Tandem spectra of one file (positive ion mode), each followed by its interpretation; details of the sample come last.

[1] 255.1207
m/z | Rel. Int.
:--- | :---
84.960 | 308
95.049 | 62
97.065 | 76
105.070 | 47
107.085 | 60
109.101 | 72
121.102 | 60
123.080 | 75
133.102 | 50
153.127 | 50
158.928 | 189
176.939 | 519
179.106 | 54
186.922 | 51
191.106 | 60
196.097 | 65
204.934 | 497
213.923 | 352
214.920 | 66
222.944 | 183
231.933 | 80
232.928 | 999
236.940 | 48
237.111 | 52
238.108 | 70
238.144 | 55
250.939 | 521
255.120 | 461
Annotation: Tentative composition C11H20NaO5+. A better scan would help confirm this. Some main peaks are unassigned, so the spectrum may be mixed. tR 237 s.

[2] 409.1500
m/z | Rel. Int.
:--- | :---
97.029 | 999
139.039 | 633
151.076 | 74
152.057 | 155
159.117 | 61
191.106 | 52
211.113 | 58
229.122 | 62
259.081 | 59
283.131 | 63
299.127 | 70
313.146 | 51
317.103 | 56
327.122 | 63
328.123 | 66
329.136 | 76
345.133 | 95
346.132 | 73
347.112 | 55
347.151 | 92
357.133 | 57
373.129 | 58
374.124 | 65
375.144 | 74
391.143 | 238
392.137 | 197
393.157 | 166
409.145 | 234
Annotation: Tentative composition C20H25O9+. tR 238 s.
Possible structures for C20H24O9 [M+H]+ (probability): 0.13 Eurycomanone, C=C1C(O)C2(O)OCC34C(CC5C(C)=CC(=O)C(O)C5(C)C23)OC(=O)C(O)C14O | 0.87 something else
Peak assignments: 97.029 C5H5O2+ | 139.039 C7H7O3+ | 151.076 C9H11O2+ | 159.117 C12H15+ | 191.106 C12H15O2+ | 211.113 C15H15O+ | 229.122 C15H17O2+ | 259.081 C11H15O7+ | 299.127 C18H19O4+ | 313.146 C19H21O4+ | 317.103 C17H17O6+ | 327.122 C19H19O5+ | 329.136 C19H21O5+ | 345.133 C19H21O6+ | 347.112 C18H19O7+ | 347.151 C19H23O6+ | 373.129 C20H21O7+ | 409.145 precursor

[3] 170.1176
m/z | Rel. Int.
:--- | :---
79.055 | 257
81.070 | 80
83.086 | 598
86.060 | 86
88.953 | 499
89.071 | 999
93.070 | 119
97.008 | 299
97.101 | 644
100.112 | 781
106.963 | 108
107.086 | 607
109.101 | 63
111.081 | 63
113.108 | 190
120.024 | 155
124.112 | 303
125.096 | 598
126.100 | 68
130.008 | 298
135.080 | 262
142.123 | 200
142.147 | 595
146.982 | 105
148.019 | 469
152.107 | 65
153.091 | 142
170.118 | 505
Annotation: The ion is C9H16NO2+. tR 247 s.
Peak assignments: 79.055 C6H7+ | 81.070 C6H9+ | 83.086 C6H11+ | 86.060 C4H8NO+ | 93.070 C7H9+ | 97.101 C7H13+ | 100.112 C6H14N+ | 107.086 C8H11+ | 109.101 C8H13+ | 111.081 C7H11O+ | 124.112 C8H14N+ | 125.096 C8H13O+ | 135.080 C9H11O+ | 142.123 C8H16NO+ | 152.107 C9H14NO+ | 153.091 C9H13O2+ | 170.118 precursor

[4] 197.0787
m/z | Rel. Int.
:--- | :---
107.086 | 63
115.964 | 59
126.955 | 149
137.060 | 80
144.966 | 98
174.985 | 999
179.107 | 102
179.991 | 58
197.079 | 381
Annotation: Tentative composition C8H14NaO4+. This spectrum alone may not be enough to confirm it. Some main peaks are unassigned, so the spectrum may be mixed. tR 248 s.

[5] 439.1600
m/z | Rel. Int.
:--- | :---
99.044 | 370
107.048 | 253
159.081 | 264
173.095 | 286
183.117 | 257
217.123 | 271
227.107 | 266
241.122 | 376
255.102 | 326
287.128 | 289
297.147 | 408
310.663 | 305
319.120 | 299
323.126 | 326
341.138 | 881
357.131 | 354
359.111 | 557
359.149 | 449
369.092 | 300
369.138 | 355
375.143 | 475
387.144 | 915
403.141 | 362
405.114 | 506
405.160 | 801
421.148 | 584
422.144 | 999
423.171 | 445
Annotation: Tentative composition C21H27O10+. tR 250 s.
Peak assignments: 99.044 C5H7O2+ | 107.048 C7H7O+ | 159.081 C11H11O+ | 173.095 C12H13O+ | 183.117 C14H15+ | 217.123 C14H17O2+ | 227.107 C15H15O2+ | 241.122 C16H17O2+ | 255.102 C16H15O3+ | 287.128 C17H19O4+ | 297.147 C19H21O3+ | 319.120 C17H19O6+ | 323.126 C20H19O4+ | 341.138 C20H21O5+ | 357.131 C20H21O6+ | 359.111 C19H19O7+ | 359.149 C20H23O6+ | 375.143 C20H23O7+ | 403.141 C21H23O8+ | 421.148 C21H25O9+

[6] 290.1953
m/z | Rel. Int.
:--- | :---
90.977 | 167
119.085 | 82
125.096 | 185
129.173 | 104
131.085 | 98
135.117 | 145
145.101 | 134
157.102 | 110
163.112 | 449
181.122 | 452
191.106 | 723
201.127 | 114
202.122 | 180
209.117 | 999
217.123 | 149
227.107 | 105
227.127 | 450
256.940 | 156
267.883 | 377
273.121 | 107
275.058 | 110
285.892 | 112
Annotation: Tentative composition C14H28NO5+. tR 265 s.
Peak assignments: 119.085 C9H11+ | 125.096 C8H13O+ | 131.085 C10H11+ | 135.117 C10H15+ | 145.101 C11H13+ | 157.102 C12H13+ | 163.112 C11H15O+ | 181.122 C11H17O2+ | 191.106 C12H15O2+ | 201.127 C14H17O+ | 202.122 C13H16NO+ | 209.117 C12H17O3+ | 227.127 C12H19O4+

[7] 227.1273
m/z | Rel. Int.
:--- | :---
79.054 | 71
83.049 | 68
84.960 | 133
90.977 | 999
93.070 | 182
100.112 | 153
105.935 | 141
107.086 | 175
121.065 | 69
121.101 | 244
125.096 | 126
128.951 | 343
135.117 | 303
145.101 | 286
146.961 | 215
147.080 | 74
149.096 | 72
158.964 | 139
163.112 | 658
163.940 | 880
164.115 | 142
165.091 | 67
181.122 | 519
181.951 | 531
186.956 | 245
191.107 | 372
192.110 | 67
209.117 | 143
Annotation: The ion is C12H19O4+. Some main peaks are unassigned, so the spectrum may be mixed. tR 266 s.

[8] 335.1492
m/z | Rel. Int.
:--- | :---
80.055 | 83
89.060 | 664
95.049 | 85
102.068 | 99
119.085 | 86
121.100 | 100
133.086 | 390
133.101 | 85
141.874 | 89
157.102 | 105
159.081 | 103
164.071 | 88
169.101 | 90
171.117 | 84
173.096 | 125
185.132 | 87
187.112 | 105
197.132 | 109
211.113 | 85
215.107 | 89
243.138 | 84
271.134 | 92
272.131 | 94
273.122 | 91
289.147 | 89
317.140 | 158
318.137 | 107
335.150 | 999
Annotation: Tentative composition C18H23O6+. tR 278 s.
Peak assignments: 89.060 C4H9O2+ | 95.049 C6H7O+ | 119.085 C9H11+ | 121.100 C9H13+ | 133.086 C6H13O3+ | 133.101 C10H13+ | 157.102 C12H13+ | 159.081 C11H11O+ | 169.101 C13H13+ | 171.117 C13H15+ | 173.096 C12H13O+ | 185.132 C14H17+ | 187.112 C13H15O+ | 197.132 C15H17+ | 211.113 C15H15O+ | 215.107 C14H15O2+ | 243.138 C16H19O2+ | 271.134 C17H19O3+ | 317.140 C18H21O5+ | 335.150 precursor

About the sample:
Source given for the study: environmental samples
Mass spectrometer: Q Exactive
Preparation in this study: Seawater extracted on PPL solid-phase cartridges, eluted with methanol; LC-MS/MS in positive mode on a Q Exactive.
Material: seawater dissolved organic matter
Extract: PPL solid-phase extraction
Method: positive mode
Dataset: Marine DOM Hawaii K-Bay Survey
Repository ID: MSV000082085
